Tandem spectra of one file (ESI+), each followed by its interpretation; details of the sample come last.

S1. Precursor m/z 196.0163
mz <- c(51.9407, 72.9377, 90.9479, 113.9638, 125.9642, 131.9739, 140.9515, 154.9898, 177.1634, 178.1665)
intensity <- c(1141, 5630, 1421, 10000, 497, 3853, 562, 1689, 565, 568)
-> Reads as inorganic or metal-containing ion. (p = 0.80). It comes off at 12.0 min.

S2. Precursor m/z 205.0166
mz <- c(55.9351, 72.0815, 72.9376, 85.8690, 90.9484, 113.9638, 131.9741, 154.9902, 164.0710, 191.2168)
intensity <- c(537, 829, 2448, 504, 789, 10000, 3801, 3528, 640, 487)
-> Reads as inorganic or metal-containing ion. (p = 0.80). It comes off at 11.7 min.

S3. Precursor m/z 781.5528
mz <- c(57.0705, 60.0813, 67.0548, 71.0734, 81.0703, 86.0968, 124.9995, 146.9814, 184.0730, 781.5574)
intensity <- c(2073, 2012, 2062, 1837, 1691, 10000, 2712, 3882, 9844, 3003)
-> Fragments with one fitting formula: 86.0968 C5H12N+, 81.0703 C6H9+, 67.0548 C5H7+, 60.0813 C3H10N+, 57.0705 C4H9+. It comes off at 11.4 min.

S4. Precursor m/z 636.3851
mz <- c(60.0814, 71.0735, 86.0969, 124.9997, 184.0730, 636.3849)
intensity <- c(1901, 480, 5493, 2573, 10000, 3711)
annotation <- c("C3H10N+", NA, "C5H12N+", "C2H6O4P+", "C5H15NO4P+", "C31H59NO10P+ precursor")
-> Ion formula probably C31H59NO10P+. It comes off at 11.8 min.

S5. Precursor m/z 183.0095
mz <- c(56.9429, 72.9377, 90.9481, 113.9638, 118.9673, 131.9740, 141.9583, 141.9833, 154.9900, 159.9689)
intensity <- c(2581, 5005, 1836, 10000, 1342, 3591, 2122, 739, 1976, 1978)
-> Reads as inorganic or metal-containing ion. (p = 0.80). It comes off at 11.6 min.

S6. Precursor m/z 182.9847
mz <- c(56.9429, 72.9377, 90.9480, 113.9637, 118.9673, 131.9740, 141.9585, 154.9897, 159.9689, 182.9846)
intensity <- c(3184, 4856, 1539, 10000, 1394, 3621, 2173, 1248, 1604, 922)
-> Reads as inorganic or metal-containing ion. (p = 0.80). It comes off at 11.7 min.

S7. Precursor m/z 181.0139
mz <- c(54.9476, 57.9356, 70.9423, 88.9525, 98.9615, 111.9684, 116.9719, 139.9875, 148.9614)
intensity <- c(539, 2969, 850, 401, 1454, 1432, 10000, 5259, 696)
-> Reads as inorganic or metal-containing ion. (p = 0.80). It comes off at 11.3 min.

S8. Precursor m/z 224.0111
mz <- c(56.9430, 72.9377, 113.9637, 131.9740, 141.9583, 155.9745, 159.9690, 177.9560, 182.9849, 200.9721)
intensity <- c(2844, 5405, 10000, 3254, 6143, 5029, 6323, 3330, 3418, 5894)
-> Reads as inorganic or metal-containing ion. (p = 0.80). It comes off at 11.2 min.

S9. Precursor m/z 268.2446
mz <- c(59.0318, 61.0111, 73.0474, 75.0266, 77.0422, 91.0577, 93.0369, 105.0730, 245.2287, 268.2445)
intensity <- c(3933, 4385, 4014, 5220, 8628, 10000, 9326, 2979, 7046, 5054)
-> No annotation. It comes off at 11.7 min.

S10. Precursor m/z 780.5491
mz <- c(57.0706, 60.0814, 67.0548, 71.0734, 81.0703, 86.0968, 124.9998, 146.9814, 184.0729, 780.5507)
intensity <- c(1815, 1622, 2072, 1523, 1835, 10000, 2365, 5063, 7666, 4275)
annotation <- c("C4H9+", "C3H10N+", "C5H7+", NA, "C6H9+", "C5H12N+", NA, "C2H5NaO4P+", NA, "C42H80NNaO8P+ precursor")
-> Probably PC 34:2, C42H80NO8P, as [M+Na]+. Another ion of the same compound would help confirm this. (p = 0.88). It comes off at 11.6 min.

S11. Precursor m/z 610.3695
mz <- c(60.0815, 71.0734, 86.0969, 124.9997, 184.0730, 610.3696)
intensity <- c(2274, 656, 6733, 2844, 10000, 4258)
annotation <- c("C3H10N+", NA, "C5H12N+", "C2H6O4P+", "C5H15NO4P+", "C29H57NO10P+ precursor")
-> A weak lead: PC 21:1;O2, C29H56NO10P, [M+H]+. (p = 0.97). It comes off at 11.3 min.

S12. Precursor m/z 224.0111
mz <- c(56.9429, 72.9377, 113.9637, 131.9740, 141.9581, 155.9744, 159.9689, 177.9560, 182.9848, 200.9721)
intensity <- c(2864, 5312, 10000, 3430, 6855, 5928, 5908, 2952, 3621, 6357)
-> Reads as inorganic or metal-containing ion. (p = 0.80). It comes off at 12.0 min.

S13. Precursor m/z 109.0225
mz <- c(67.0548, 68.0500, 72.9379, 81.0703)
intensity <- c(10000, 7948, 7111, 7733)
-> Reads as inorganic or metal-containing ion. This scan alone may not settle the call. (p = 0.75). It comes off at 11.5 min.

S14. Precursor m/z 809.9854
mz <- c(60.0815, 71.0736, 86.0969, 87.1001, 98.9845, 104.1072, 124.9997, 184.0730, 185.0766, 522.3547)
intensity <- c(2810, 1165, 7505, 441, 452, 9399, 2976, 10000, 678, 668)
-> Fragments with one fitting formula: 104.1072 C5H14NO+, 86.0969 C5H12N+, 60.0815 C3H10N+. It comes off at 11.3 min.

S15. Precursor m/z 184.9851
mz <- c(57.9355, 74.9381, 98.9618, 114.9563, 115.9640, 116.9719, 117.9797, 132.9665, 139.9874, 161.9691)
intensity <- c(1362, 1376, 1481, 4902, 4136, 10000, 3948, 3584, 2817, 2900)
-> Reads as inorganic or metal-containing ion. (p = 0.80). It comes off at 11.5 min.

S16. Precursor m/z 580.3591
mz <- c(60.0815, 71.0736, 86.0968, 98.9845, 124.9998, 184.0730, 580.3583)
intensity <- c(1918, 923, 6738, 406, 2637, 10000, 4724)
annotation <- c("C3H10N+", NA, "C5H12N+", "H4O4P+", "C2H6O4P+", "C5H15NO4P+", "C28H55NO9P+ precursor")
-> Ion C28H55NO9P+, likely [M+H]+ of C28H54NO9P; structure open. (p = 0.79). It comes off at 11.8 min.

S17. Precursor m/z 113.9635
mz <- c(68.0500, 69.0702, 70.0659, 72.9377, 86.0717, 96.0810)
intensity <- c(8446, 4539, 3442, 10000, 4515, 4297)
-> Reads as iron adduct ion (FeC2H4NO+). This scan alone may not settle the call. (p = 0.94). It comes off at 11.7 min.

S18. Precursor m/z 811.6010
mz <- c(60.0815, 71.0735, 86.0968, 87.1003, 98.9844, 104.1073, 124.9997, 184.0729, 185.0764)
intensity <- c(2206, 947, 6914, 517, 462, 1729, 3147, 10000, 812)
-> Probably PC 38:4, C46H84NO8P, as [M+H]+. The selected precursor is its M+1 isotope peak. (p = 0.84). It comes off at 11.4 min.

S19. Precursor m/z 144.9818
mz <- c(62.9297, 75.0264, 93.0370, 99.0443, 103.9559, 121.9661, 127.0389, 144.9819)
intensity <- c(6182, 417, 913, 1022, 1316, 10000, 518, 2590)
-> Reads as inorganic or metal-containing ion. (p = 0.80). It comes off at 11.5 min.

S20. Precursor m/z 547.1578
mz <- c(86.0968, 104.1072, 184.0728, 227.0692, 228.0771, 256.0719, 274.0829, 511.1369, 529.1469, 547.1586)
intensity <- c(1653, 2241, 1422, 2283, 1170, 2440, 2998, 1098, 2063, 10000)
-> The ion at 274.0829 would be the monomer if this is a proton-bound dimer. Losses from the precursor: H2O to 529.1469, 2 H2O to 511.1369. Fragments with one fitting formula: 104.1072 C5H14NO+, 86.0968 C5H12N+. Candidate ion formulas, none certain: C25H27N2O12+ (89% of fragment height). It comes off at 11.3 min.

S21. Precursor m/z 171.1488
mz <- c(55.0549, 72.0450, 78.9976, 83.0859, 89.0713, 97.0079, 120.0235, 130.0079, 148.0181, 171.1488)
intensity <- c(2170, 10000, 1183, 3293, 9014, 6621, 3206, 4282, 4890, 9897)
annotation <- c("C4H7+", "C3H6NO+ (C6H13N lost)", NA, "C6H11+ (C3H8N2O lost)", "C3H9N2O+ (C6H10 lost)", NA, NA, NA, NA, "C9H19N2O+ precursor")
-> Ion C9H19N2O+, likely [M+H]+ of C9H18N2O; structure open. (p = 0.79). It comes off at 11.2 min.
Possible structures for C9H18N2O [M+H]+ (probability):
3-Cyclohexyl-1,1-dimethylurea, CN(C)C(=O)NC1CCCCC1 (43%)
something else (57%)

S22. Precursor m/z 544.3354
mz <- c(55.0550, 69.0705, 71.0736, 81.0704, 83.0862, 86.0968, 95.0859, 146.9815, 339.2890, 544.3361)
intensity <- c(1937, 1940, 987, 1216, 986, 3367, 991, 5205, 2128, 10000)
annotation <- c("C4H7+", "C5H9+", NA, "C6H9+", "C6H11+", "C5H12N+", "C7H11+", "C2H5NaO4P+", NA, "C26H52NNaO7P+ precursor")
-> Probably LPC 18:1, C26H52NO7P, as [M+Na]+. (p = 0.89). It comes off at 11.1 min.

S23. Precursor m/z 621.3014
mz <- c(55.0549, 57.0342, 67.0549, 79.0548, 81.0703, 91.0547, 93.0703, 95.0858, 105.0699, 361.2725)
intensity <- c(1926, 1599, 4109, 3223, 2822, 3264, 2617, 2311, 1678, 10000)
annotation <- c("C4H7+", "C3H5O+", "C5H7+", "C6H7+", "C6H9+", "C7H7+", "C7H9+", "C7H11+", "C8H9+", "C23H37O3+")
-> A weak lead: LPI 20:4, C29H49O12P, [M+H]+. (p = 0.55). It comes off at 11.1 min.

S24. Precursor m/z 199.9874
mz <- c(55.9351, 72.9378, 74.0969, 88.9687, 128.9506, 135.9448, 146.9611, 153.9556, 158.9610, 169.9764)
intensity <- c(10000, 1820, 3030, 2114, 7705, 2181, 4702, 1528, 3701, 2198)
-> Reads as inorganic or metal-containing ion. (p = 0.80). It comes off at 11.9 min.

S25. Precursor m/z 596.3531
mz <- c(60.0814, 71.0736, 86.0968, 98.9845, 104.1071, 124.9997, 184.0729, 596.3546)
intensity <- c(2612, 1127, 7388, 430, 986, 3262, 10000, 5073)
annotation <- c("C3H10N+", NA, "C5H12N+", "H4O4P+", "C5H14NO+", "C2H6O4P+", "C5H15NO4P+", "C28H55NO10P+ precursor")
-> Probably PC 20:1;O2, C28H54NO10P, as [M+H]+. (p = 0.78). It comes off at 11.3 min.

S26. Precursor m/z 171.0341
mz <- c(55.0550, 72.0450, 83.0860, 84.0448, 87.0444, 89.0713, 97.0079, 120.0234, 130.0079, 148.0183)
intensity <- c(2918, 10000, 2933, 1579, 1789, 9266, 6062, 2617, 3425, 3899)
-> Fragments with one fitting formula: 84.0448 C4H6NO+, 55.0550 C4H7+. It comes off at 11.4 min.

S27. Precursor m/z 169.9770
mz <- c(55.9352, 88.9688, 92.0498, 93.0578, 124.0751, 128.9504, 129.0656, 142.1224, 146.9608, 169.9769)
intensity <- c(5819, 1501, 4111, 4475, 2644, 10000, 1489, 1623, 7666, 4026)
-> Reads as inorganic or metal-containing ion. (p = 0.80). It comes off at 11.8 min.

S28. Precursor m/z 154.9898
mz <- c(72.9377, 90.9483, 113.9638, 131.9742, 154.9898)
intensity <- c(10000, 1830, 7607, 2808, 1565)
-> Reads as inorganic or metal-containing ion. (p = 0.80). It comes off at 11.1 min.

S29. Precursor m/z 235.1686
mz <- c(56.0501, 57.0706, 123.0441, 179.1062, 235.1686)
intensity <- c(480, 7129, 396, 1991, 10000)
annotation <- c(NA, "C4H9+", "C7H7O2+", "C11H15O2+ (C4H8 lost)", "C15H23O2+ precursor")
-> Tentatively 3,5-Ditert-butyl-4-hydroxybenzaldehyde, CC(C)(C)c1cc(C=O)cc(C(C)(C)C)c1O (C15H22O2, [M+H]+). (p = 0.69). It comes off at 11.2 min.
Possible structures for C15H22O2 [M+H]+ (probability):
3,5-Ditert-butyl-4-hydroxybenzaldehyde, CC(C)(C)c1cc(C=O)cc(C(C)(C)C)c1O (69%)
3,5-Di-tert-butylsalicylaldehyde, CC(C)(C)c1cc(C=O)c(O)c(C(C)(C)C)c1 (6%)
something else (25%)

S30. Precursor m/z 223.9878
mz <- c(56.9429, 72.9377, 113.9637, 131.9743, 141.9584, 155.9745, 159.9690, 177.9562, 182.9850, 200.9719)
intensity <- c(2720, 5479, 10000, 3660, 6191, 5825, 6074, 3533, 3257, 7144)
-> Reads as inorganic or metal-containing ion. (p = 0.80). It comes off at 11.2 min.

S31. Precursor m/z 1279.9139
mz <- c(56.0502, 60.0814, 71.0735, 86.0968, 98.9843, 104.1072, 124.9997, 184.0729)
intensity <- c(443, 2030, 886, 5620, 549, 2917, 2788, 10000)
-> Fragments with one fitting formula: 104.1072 C5H14NO+, 86.0968 C5H12N+, 60.0814 C3H10N+. It comes off at 11.3 min.

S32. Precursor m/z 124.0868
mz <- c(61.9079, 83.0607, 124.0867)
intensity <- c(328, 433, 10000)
annotation <- c(NA, "C4H7N2+ (C2H3N lost)", "C6H10N3+ precursor")
-> Ion formula probably C6H10N3+. This scan alone may not settle the call. (p = 0.75). It comes off at 11.6 min.

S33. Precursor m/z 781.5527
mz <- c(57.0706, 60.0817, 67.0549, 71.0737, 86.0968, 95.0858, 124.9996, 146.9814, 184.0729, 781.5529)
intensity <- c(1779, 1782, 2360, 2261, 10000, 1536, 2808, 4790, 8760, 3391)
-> Fragments with one fitting formula: 95.0858 C7H11+, 86.0968 C5H12N+, 67.0549 C5H7+, 60.0817 C3H10N+, 57.0706 C4H9+. It comes off at 11.9 min.

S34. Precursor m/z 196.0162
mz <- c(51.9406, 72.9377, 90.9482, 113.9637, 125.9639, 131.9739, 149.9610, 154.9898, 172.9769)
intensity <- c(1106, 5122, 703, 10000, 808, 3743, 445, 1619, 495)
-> Reads as inorganic or metal-containing ion. (p = 0.80). It comes off at 11.3 min.

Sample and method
Organism: Mus musculus domesticus
Acquired on: Q Exactive
Material: serum
Project: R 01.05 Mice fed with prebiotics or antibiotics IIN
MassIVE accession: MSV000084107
